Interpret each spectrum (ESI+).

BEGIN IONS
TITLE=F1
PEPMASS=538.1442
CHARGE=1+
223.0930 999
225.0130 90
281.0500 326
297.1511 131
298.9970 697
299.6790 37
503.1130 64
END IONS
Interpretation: Likely siloxane background ion. This scan alone may not settle the call. Estimated probability 0.93. Retention 347 s.

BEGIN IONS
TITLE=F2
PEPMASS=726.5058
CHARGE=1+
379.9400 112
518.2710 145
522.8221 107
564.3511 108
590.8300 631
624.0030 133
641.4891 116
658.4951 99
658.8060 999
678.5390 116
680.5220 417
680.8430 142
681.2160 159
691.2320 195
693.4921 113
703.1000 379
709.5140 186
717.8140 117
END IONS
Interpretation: Best ion formula, uncertain: C40H73NO8P+. This scan alone may not settle the call. Much of the strong signal is not assigned to this ion. Retention 379 s.

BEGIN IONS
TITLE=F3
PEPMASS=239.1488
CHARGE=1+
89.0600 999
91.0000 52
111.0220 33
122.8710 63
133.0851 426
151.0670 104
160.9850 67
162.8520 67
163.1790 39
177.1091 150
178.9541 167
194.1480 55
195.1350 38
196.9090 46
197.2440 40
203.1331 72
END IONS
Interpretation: Tentatively pentaethylene glycol, OCCOCCOCCOCCOCCO (C10H22O6, [M+H]+). Estimated probability 0.54. Retention 389 s.
Possible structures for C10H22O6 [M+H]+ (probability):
0.54 pentaethylene glycol, OCCOCCOCCOCCOCCO
0.46 other
Peak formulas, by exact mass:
89.0600 = C4H9O2+
133.0851 = C6H13O3+

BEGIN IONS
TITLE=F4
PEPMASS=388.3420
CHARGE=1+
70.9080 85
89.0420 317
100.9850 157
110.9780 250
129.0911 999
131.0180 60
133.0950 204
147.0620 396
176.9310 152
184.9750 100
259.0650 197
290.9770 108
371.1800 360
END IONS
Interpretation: Best ion formula, uncertain: C22H46NO4+. Much of the strong signal is not assigned to this ion. Retention 389 s.

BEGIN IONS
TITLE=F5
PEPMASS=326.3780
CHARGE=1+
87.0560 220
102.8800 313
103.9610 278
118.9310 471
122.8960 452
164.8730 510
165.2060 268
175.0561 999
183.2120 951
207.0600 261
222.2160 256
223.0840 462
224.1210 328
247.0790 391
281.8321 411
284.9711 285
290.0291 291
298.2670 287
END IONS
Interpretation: Best ion formula, uncertain: C22H48N+. This scan alone may not settle the call. Retention 395 s.

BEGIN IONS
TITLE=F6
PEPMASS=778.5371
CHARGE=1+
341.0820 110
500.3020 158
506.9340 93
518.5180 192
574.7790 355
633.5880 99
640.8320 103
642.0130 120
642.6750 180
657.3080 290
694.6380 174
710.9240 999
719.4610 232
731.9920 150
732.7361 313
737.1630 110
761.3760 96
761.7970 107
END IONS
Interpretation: Best ion formula, uncertain: C44H77NO8P+. This scan alone may not settle the call. Much of the strong signal is not assigned to this ion. Retention 398 s.

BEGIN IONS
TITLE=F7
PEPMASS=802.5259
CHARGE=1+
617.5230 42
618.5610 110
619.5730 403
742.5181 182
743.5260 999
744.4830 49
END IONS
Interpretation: Best ion formula, uncertain: C44H76NNaO8P+. What was isolated is the M+2 isotope of that ion. Retention 408 s.

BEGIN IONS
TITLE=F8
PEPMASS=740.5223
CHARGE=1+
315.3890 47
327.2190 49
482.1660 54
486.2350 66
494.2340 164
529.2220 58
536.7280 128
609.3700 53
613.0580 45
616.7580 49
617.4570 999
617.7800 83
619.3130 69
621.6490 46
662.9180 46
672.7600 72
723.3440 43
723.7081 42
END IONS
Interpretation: Best ion formula, uncertain: C41H75NO8P+. Estimated probability 0.63. Retention 411 s.
Peak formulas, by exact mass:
617.4570 = C37H64NO4P+•

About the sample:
Organism: Komagataella phaffii
Mass spectrometer: Orbitrap ID-X
Preparation in this study: Reverse phase Acquity HSS T3 column (2.1x150 mm, 1.8 um), ACN/water and IPA/ACN with ammonium formate and formic acid, 23 min gradient; Orbitrap ID-X, positive mode, MSn with ion trap MS3.
Material: yeast cells
Method: reverse phase, positive mode, MSn (MS3) on Orbitrap ID-X
Dataset: Komagataella phaffii lipids RP IDX
MassIVE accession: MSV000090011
